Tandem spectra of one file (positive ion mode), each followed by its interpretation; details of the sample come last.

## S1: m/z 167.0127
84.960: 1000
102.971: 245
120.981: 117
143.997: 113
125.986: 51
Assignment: Reads as inorganic or metal-containing ion. Observed at 1001 s.

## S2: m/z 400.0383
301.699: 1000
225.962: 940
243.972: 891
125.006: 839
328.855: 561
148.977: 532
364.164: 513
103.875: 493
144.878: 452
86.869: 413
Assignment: Reads as inorganic or metal-containing ion. Observed at 1001 s.

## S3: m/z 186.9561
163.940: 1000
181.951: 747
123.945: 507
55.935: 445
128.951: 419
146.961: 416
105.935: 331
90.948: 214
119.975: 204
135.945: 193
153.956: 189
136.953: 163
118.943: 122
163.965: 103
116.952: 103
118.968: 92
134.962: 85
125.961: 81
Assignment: Reads as inorganic or metal-containing ion. Observed at 1002 s.

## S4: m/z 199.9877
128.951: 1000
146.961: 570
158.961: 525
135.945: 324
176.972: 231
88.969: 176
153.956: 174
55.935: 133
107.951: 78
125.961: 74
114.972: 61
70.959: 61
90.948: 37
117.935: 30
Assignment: Reads as inorganic or metal-containing ion. Observed at 1002 s.

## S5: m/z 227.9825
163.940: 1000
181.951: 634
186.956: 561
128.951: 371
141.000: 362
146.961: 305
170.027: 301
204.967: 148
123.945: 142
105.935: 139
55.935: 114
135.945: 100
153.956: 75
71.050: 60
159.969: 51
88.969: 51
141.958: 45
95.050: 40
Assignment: Reads as inorganic or metal-containing ion. Observed at 1002 s.

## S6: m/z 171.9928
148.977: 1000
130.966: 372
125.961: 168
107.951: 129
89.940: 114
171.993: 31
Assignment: Reads as inorganic or metal-containing ion. Observed at 1003 s.

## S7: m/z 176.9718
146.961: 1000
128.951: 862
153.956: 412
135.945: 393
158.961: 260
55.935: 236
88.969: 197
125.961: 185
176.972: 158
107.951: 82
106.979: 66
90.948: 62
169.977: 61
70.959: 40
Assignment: Reads as inorganic or metal-containing ion. Observed at 1004 s.

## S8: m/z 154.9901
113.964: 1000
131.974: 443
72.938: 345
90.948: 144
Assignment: Reads as inorganic or metal-containing ion. Observed at 1004 s.

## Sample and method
Acquired on: Q-Exactive HF
Preparation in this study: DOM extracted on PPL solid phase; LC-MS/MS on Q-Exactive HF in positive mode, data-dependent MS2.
Run type: pooled QC
Method: Q-Exactive HF, positive mode, MS2
Data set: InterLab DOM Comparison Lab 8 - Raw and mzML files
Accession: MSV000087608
